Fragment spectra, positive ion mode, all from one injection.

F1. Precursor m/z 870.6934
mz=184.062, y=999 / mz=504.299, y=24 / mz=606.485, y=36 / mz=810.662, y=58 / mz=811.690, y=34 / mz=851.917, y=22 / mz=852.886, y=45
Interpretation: Best ion formula, uncertain: C50H97NO8P+. This scan alone may not settle the call. RT 1449 s.

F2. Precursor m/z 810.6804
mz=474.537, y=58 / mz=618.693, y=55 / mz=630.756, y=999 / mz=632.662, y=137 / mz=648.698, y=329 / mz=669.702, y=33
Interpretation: Best ion formula, uncertain: C48H92NO8+. This scan alone may not settle the call. Much of the strong signal is not assigned to this ion. RT 1452 s.

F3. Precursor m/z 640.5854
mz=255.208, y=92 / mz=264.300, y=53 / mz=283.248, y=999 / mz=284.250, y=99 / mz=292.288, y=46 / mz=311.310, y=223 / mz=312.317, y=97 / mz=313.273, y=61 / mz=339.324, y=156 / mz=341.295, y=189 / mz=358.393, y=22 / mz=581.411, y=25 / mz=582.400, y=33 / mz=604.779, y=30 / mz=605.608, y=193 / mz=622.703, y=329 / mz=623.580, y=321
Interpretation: Fragments: 339.324 C22H43O2+, 313.273 C19H37O3+. Best ion formula, uncertain: C39H78NO5+. RT 1461 s.

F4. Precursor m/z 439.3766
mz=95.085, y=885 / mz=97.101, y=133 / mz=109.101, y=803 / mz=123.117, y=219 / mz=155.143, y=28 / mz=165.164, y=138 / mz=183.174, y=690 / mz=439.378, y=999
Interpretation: Peaks explained: 183.174 C12H23O+, 123.117 C9H15+, 109.101 C8H13+, 95.085 C7H11+. Best ion formula, uncertain: C27H51O4+. (p = 0.80). RT 1463 s.

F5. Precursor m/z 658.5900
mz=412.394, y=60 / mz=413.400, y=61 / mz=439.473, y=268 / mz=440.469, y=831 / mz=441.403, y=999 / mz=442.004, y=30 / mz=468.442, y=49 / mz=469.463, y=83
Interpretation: Best ion formula, uncertain: C39H78NO6+. The selected precursor is its M+2 isotope peak. RT 1465 s.

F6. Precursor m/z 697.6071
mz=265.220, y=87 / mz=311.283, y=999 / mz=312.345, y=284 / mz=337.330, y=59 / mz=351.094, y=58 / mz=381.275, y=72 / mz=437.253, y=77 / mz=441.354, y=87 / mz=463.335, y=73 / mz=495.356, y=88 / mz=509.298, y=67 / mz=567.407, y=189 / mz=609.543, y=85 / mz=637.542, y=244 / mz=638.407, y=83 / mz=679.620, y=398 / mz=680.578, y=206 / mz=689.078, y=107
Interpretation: Best ion formula, uncertain: C41H81N2O6+. This ion alone may not settle the call. RT 1465 s.

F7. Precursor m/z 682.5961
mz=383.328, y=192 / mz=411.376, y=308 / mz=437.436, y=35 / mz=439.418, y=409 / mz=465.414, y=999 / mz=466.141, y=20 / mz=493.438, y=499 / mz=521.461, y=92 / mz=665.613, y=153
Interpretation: The ion is C41H80NO6+. This scan alone may not settle the call. RT 1469 s.

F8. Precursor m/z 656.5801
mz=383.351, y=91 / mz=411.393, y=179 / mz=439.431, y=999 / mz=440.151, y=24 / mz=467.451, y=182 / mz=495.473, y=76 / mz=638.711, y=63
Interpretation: The ion is C39H78NO6+. This scan alone may not settle the call. Much of the strong signal is not assigned to this ion. RT 1472 s.

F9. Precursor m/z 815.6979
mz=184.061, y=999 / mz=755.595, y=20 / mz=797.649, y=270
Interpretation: Likely the lipid SM 42:1;O2 (C47H95N2O6P, [M+H]+). (p = 0.77). RT 1473 s.

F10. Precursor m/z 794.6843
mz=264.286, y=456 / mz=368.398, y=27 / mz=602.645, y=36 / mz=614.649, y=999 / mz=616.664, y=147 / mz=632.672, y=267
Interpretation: The ion is C48H92NO7+. This scan alone may not settle the call. RT 1475 s.

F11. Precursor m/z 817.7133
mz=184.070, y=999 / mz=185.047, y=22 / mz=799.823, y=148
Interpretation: The ion is C47H98N2O6P+. This scan alone may not settle the call. RT 1475 s.

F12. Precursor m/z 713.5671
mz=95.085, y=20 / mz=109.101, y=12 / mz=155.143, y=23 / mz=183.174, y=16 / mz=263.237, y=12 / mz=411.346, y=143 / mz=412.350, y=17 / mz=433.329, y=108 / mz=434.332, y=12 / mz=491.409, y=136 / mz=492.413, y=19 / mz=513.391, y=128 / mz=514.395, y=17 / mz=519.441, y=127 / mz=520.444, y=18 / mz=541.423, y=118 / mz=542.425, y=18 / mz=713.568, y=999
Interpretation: Best ion formula, uncertain: C43H78NaO6+. RT 1477 s.

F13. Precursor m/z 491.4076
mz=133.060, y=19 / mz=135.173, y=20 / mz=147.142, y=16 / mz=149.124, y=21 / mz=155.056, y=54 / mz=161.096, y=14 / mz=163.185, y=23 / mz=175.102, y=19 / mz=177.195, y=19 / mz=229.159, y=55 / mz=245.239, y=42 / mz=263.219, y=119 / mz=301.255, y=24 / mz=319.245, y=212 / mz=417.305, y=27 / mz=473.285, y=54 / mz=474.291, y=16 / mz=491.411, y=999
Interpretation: The ion is C31H55O4+. This scan alone may not settle the call. RT 1481 s.

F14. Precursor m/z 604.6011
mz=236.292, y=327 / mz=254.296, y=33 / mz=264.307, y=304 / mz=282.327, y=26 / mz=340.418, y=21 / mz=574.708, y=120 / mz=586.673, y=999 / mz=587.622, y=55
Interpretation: Best ion formula, uncertain: C40H78NO2+. This scan alone may not settle the call. Much of the strong signal is not assigned to this ion. RT 1482 s.

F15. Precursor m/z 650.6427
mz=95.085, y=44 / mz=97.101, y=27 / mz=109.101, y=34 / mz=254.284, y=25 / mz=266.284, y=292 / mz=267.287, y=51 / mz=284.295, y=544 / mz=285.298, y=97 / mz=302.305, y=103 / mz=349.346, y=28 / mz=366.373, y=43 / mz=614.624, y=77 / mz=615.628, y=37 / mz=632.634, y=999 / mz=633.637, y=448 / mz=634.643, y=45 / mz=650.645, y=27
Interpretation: Mass differences fit H2O to 632.634. Peaks explained: 632.634 C42H82NO2+, 614.624 C42H80NO+, 302.305 C18H40NO2+, 284.295 C18H38NO+, 266.284 C18H36N+, 95.085 C7H11+. A weak lead: Cer 42:1;O2, C42H83NO3, [M+H]+. (p = 0.65). RT 1484 s.

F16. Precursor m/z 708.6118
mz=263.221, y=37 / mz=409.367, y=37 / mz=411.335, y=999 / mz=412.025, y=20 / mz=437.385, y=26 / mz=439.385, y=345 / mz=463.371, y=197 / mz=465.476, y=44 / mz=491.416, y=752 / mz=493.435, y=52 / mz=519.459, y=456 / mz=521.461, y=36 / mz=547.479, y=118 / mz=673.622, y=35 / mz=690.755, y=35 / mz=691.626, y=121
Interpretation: The ion is C43H82NO6+. This scan alone may not settle the call. RT 1486 s.

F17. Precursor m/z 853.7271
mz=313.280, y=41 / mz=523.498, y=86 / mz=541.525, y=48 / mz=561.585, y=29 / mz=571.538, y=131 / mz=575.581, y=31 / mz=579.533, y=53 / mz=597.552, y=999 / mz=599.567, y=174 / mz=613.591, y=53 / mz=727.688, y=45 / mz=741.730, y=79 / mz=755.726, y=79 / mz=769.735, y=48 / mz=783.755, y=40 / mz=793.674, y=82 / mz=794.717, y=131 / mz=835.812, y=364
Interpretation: The ion is C55H97O6+. This scan alone may not settle the call. Much of the strong signal is not assigned to this ion. RT 1495 s.

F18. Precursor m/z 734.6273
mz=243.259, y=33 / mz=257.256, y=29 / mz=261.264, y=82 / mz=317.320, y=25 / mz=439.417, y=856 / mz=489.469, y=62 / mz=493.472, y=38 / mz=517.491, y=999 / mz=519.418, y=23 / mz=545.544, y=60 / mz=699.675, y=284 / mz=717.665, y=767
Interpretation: The ion is C45H84NO6+. This scan alone may not settle the call. Much of the strong signal is not assigned to this ion. RT 1496 s.

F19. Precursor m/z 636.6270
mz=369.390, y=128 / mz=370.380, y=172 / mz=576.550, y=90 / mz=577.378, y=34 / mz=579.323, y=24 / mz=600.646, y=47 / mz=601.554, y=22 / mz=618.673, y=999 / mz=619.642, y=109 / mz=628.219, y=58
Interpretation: The ion is C41H82NO3+. This scan alone may not settle the call. Much of the strong signal is not assigned to this ion. RT 1498 s.

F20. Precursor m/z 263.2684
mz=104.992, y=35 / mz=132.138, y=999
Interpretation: Best ion formula, uncertain: C14H35N2O2+. (p = 0.74). RT 1502 s.

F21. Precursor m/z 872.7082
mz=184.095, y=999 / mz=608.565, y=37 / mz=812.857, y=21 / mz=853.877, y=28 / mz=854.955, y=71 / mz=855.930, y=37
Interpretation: The ion is C50H99NO8P+. This scan alone may not settle the call. RT 1505 s.

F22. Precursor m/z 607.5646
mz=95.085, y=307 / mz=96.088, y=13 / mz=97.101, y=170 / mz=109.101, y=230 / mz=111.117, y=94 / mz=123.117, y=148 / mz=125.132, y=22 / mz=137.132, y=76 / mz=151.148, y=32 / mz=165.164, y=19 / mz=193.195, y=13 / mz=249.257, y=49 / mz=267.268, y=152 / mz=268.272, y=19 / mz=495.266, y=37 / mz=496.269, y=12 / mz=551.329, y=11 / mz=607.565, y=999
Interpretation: Fragments: 109.101 C8H13+, 97.101 C7H13+, 95.085 C7H11+. The ion is C39H75O4+. (p = 1.00). RT 1505 s.

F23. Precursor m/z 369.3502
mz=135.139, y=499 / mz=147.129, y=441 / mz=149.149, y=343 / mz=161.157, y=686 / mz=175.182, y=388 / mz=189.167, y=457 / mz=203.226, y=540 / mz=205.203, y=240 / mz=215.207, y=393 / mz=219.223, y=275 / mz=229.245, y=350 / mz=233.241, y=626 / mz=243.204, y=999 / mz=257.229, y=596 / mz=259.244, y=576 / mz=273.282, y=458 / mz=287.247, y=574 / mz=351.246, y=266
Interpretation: The ion is C27H45+. This scan alone may not settle the call. Much of the strong signal is not assigned to this ion. RT 1509 s.

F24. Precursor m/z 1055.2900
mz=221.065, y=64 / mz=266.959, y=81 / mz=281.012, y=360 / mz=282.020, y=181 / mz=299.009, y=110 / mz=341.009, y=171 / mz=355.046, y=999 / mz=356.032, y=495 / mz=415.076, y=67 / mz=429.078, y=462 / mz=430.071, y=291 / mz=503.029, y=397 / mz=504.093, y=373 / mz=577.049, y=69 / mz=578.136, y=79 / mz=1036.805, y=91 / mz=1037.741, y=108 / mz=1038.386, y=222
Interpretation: Likely siloxane background ion. This scan alone may not settle the call. (p = 0.88). RT 1509 s.

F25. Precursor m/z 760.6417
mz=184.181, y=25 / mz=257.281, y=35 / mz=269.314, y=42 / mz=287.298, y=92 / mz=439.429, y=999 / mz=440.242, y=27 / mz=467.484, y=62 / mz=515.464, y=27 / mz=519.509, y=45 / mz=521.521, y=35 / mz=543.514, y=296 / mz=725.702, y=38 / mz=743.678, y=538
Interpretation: Best ion formula, uncertain: C47H86NO6+. (p = 0.56). RT 1511 s.

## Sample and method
Organism or sample type: Homo sapiens
Mass spectrometer: LTQ Velos ETD
Clinical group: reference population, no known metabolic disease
Material: blood plasma
Method: LC-MS/MS lipidomics positive mode
Study: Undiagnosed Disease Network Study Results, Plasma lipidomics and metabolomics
